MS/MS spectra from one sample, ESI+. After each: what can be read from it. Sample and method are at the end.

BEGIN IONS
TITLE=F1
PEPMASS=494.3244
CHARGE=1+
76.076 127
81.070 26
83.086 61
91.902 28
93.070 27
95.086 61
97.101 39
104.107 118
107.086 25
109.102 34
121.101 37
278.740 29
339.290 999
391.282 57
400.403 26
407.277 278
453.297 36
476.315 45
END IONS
Likely formula C24H48NO7P ([M+H]+, ion C24H49NO7P+). This scan alone may not settle the call. Confidence 0.89. Retention 302 s.
Peaks: 476.315 C24H47NO6P+ loss of H2O | 339.290 C21H39O3+ | 104.107 C5H14NO+ | 95.086 C7H11+ | 83.086 C6H11+ | 76.076 C3H10NO+
Structure candidates for C24H48NO7P [M+H]+, most likely first: CCCCCCCCC=CCCCCCCCC(=O)OCC(O)COP(=O)(O)OCCNC (in silico), p=0.11 | CCCCCCCCC=CCCCCCCCC(=O)OC(CO)COP(=O)(O)OCCNC (in silico), p=0.06 | none of these, p=0.83

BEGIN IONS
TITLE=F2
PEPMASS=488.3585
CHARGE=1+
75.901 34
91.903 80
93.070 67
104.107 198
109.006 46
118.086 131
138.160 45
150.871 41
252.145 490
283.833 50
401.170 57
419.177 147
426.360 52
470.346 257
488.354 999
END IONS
Formula candidates: C26H50NO7+ 0.94. Top candidate: [M+H]+ of C26H49NO7. Under C26H50NO7+: main product ions: 470.346 C26H48NO6+, 426.360 C25H48NO4+, 252.145 C10H22NO6+, 118.086 C5H12NO2+, 104.107 C5H14NO+, 93.070 C7H9+. Retention 289 s.

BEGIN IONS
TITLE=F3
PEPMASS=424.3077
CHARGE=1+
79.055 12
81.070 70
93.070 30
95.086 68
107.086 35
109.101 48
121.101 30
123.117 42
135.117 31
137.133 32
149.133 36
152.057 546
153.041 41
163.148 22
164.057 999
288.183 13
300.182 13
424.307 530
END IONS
Best ion formula, uncertain: C25H38N5O+. Confidence 0.54. Retention 309 s.
Peaks: 424.307 precursor | 164.057 C6H6N5O+ | 152.057 C5H6N5O+ | 123.117 C9H15+ | 109.101 C8H13+ | 95.086 C7H11+ | 81.070 C6H9+
Structure candidates for C25H37N5O [M+H]+, most likely first: C=C1CCCC2C1(C)CCC(C)C2(C)CCC1(C)CCn2cnc3ncnc(c32)N1O, p=0.17 | C=C1CCC2C(C)(C)CCCC2(C)C1CCC(C)=CCn1c(=O)[nH]c2ncnc(N)c21 (in silico), p=0.06 | none of these, p=0.77

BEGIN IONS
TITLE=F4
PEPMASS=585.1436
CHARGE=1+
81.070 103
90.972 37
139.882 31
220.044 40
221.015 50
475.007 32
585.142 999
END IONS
Best ion formula, uncertain: C36H22N2NaO5+. This ion alone may not settle the call. Retention 279 s.

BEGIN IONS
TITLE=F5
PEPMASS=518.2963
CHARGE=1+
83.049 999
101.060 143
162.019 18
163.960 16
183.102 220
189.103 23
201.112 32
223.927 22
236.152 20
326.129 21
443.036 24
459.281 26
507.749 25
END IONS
Best ion formula, uncertain: C25H44NO10+. Confidence 0.66. Retention 310 s.
Peaks: 183.102 C10H15O3+ | 101.060 C5H9O2+ | 83.049 C5H7O+

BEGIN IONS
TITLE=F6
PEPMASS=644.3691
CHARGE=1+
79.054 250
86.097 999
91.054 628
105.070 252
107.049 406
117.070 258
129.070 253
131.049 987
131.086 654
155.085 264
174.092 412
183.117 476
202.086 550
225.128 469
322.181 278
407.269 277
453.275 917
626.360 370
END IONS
Losses from the precursor: H2O to 626.360. By mass alone: 155.085 C12H11+, 131.086 C10H11+, 129.070 C10H9+, 117.070 C9H9+, 107.049 C7H7O+, 105.070 C8H9+, 91.054 C7H7+, 86.097 C5H12N+, 79.054 C6H7+. Formula candidates: C36H55NO7P+ 0.23. Retention 311 s.

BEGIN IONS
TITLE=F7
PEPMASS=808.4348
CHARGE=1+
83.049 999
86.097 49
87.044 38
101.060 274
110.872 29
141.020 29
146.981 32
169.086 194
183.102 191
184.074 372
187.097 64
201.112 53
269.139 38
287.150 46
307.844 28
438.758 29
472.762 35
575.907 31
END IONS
By mass alone: 101.060 C5H9O2+, 83.049 C5H7O+. Retention 313 s.

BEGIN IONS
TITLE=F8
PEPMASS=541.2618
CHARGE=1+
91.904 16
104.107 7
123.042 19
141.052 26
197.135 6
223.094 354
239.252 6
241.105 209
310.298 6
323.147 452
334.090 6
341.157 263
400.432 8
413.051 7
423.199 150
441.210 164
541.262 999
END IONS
Likely formula C25H42O11 ([M+Na]+, ion C25H42NaO11+). Confidence 0.89. Retention 271 s.
Peaks: 541.262 precursor | 441.210 C20H34NaO9+ | 423.199 C20H32NaO8+ | 341.157 C15H26NaO7+ | 323.147 C15H24NaO6+ | 241.105 C10H18NaO5+ | 223.094 C10H16NaO4+ | 141.052 C5H10NaO3+ | 123.042 C5H8NaO2+

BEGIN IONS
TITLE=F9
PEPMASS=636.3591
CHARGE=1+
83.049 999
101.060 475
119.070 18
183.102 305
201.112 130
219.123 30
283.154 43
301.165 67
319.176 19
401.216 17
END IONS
Likely formula C30H50O13 ([M+NH4]+, ion C30H54NO13+). Confidence 0.83. Retention 292 s.
Peaks: 301.165 C15H25O6+ | 283.154 C15H23O5+ | 201.112 C10H17O4+ | 183.102 C10H15O3+ | 101.060 C5H9O2+ | 83.049 C5H7O+

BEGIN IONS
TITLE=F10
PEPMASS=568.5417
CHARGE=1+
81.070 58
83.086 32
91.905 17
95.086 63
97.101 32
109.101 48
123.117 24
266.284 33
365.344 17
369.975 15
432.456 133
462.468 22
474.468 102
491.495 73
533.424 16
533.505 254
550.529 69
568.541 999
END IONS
Best ion formula, uncertain: C34H70N3O3+. Confidence 0.51. Retention 276 s.
Peaks: 568.541 precursor | 550.529 C34H68N3O2+ loss of H2O | 533.505 C34H65N2O2+ loss of H2O + NH3 | 491.495 C32H63N2O+ loss of C2H7NO2 | 474.468 C32H60NO+ loss of C2H10N2O2 | 462.468 C31H60NO+ | 432.456 C30H58N+ | 266.284 C18H36N+ | 123.117 C9H15+ | 109.101 C8H13+ | 97.101 C7H13+ | 95.086 C7H11+ | 83.086 C6H11+ | 81.070 C6H9+

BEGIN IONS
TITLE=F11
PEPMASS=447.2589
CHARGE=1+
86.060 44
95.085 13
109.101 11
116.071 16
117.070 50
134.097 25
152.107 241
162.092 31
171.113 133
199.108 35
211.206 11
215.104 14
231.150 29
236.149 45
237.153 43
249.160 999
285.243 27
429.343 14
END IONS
By mass alone: 171.113 C8H15N2O2+, 152.107 C9H14NO+, 117.070 C9H9+. Retention 277 s.

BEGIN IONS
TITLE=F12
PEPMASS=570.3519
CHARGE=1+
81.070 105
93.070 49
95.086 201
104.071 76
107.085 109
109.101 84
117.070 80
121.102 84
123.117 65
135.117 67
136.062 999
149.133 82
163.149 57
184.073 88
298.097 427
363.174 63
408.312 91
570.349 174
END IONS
By mass alone: 163.149 C12H19+, 149.133 C11H17+, 136.062 C5H6N5+, 135.117 C10H15+, 123.117 C9H15+, 121.102 C9H13+, 117.070 C9H9+, 109.101 C8H13+, 107.085 C8H11+, 104.071 C4H10NO2+, 95.086 C7H11+, 81.070 C6H9+. Retention 298 s.

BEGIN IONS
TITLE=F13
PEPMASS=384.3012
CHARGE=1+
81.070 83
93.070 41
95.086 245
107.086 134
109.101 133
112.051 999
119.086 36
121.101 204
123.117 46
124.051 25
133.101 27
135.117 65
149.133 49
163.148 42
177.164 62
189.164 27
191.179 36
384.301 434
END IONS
Likely formula C24H37N3O ([M+H]+, ion C24H38N3O+). Confidence 0.71. Retention 293 s.
Peaks: 384.301 precursor | 177.164 C13H21+ | 163.148 C12H19+ | 149.133 C11H17+ | 135.117 C10H15+ | 123.117 C9H15+ | 121.101 C9H13+ | 112.051 C4H6N3O+ | 109.101 C8H13+ | 107.086 C8H11+ | 95.086 C7H11+ | 93.070 C7H9+ | 81.070 C6H9+

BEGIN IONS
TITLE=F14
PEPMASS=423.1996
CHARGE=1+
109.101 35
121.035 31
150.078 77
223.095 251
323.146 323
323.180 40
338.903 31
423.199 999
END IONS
Best ion formula, uncertain: C20H32NaO8+. Confidence 0.87. Retention 301 s.
Peaks: 423.199 precursor | 323.146 C15H24NaO6+ | 223.095 C10H16NaO4+ | 109.101 C8H13+

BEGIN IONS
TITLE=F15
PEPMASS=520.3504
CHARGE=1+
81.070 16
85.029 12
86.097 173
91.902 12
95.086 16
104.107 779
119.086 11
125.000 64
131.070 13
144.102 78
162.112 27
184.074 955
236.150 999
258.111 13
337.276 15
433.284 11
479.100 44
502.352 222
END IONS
By mass alone: 144.102 C7H14NO2+, 104.107 C5H14NO+, 86.097 C5H12N+. Retention 283 s.

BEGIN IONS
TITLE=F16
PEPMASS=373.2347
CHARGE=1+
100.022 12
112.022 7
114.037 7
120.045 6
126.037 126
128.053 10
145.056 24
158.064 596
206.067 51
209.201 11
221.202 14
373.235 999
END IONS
The ion is C21H34NaO4+. This ion alone may not settle the call. Retention 275 s.

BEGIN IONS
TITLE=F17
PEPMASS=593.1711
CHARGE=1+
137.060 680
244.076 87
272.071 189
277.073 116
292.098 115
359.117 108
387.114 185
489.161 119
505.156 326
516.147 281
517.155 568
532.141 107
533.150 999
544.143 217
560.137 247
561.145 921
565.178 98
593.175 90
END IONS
Best ion formula, uncertain: C37H25N2O6+. Confidence 0.56. Retention 287 s.
Peaks: 593.175 precursor | 565.178 C36H25N2O5+ loss of CO | 561.145 C36H21N2O5+ loss of CH4O | 560.137 C36H20N2O5+• | 544.143 C36H20N2O4+• | 533.150 C35H21N2O4+ loss of C2H4O2 | 532.141 C35H20N2O4+• | 517.155 C35H21N2O3+ loss of C2H4O3 | 505.156 C34H21N2O3+ loss of C3H4O3 | 489.161 C34H21N2O2+ | 387.114 C26H15N2O2+ | 359.117 C25H15N2O+ | 292.098 C18H14NO3+ | 277.073 C17H11NO3+• | 272.071 C18H10NO2+ | 244.076 C17H10NO+ | 137.060 C8H9O2+

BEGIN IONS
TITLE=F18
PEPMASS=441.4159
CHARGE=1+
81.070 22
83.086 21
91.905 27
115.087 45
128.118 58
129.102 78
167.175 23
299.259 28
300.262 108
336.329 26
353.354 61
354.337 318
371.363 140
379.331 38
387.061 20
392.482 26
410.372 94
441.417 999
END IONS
By mass alone: 129.102 C6H13N2O+, 128.118 C6H14N3+, 115.087 C5H11N2O+, 83.086 C6H11+, 81.070 C6H9+. Retention 271 s.

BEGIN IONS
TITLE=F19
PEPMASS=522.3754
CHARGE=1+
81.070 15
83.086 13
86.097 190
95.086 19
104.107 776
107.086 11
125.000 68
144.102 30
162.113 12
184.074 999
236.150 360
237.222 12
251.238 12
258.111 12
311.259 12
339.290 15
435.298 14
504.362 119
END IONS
By mass alone: 104.107 C5H14NO+, 86.097 C5H12N+. Retention 299 s.

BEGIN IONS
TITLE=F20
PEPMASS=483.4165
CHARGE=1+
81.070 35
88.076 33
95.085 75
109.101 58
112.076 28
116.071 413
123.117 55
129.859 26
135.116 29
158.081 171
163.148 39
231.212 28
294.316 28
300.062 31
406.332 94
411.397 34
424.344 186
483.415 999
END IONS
Best ion formula, uncertain: C28H55N2O4+. Likely class: Carboxylic acids and derivatives. Confidence 0.70. Retention 307 s.
Peaks: 483.415 precursor | 424.344 C25H46NO4+ loss of C3H9N | 406.332 C25H44NO3+ loss of C3H11NO | 294.316 C20H40N+ | 163.148 C12H19+ | 158.081 C7H12NO3+ | 135.116 C10H15+ | 123.117 C9H15+ | 116.071 C5H10NO2+ | 112.076 C6H10NO+ | 109.101 C8H13+ | 95.085 C7H11+ | 88.076 C4H10NO+ | 81.070 C6H9+

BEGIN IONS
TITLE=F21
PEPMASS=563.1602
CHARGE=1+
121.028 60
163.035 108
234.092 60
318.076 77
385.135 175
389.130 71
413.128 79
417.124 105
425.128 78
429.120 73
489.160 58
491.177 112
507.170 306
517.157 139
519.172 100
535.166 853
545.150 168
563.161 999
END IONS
Best ion formula, uncertain: C36H23N2O5+. Confidence 0.62. Retention 269 s.
Peaks: 563.161 precursor | 545.150 C36H21N2O4+ loss of H2O | 535.166 C35H23N2O4+ loss of CO | 519.172 C35H23N2O3+ loss of CO2 | 517.157 C35H21N2O3+ loss of CH2O2 | 507.170 C34H23N2O3+ loss of C2O2 | 491.177 C34H23N2O2+ loss of C2O3 | 489.160 C34H21N2O2+ loss of C2H2O3 | 425.128 C29H17N2O2+ | 417.124 C27H17N2O3+ | 413.128 C28H17N2O2+ | 389.130 C26H17N2O2+ | 385.135 C27H17N2O+ | 318.076 C19H12NO4+ | 234.092 C16H12NO+ | 163.035 C4H7N2O5+ | 121.028 C7H5O2+

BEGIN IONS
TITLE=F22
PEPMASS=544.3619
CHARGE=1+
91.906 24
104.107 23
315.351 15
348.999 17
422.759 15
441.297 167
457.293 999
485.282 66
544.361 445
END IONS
Formula candidates: C25H55NO9P+ 0.27. Retention 303 s.

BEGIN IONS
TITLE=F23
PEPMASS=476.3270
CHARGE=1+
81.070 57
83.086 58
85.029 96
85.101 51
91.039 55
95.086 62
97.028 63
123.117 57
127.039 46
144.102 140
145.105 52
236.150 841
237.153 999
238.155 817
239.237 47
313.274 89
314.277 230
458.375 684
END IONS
By mass alone: 144.102 C7H14NO2+, 123.117 C9H15+, 95.086 C7H11+, 91.039 C3H7O3+, 85.101 C6H13+, 85.029 C4H5O2+, 83.086 C6H11+, 81.070 C6H9+. Retention 312 s.

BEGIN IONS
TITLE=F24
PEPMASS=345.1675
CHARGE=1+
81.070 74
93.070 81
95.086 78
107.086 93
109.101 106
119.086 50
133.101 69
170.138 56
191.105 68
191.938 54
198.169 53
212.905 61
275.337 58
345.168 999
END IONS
Best ion formula, uncertain: C18H26NaO5+. Confidence 0.79. Retention 272 s.
Peaks: 345.168 precursor | 191.105 C10H16NaO2+ | 133.101 C10H13+ | 119.086 C9H11+ | 109.101 C8H13+ | 107.086 C8H11+ | 95.086 C7H11+ | 93.070 C7H9+ | 81.070 C6H9+

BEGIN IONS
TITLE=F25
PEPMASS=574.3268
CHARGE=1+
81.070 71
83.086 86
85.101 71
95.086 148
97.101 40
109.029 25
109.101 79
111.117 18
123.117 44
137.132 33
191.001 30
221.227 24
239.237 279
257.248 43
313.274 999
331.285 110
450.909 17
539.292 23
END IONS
A weak lead: SQMG 16:0, C25H48O11S, [M+NH4]+. Confidence 0.59. Retention 284 s.
Peaks: 331.285 C19H39O4+ | 313.274 C19H37O3+ | 257.248 C16H33O2+ | 239.237 C16H31O+ | 123.117 C9H15+ | 109.101 C8H13+ | 95.086 C7H11+ | 85.101 C6H13+ | 83.086 C6H11+ | 81.070 C6H9+

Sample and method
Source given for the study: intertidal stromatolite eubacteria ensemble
Mass spectrometer: Q Exactive
Preparation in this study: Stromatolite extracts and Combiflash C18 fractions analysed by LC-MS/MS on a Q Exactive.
Flag: 10
Material: stromatolite
Setting: intertidal pool
Data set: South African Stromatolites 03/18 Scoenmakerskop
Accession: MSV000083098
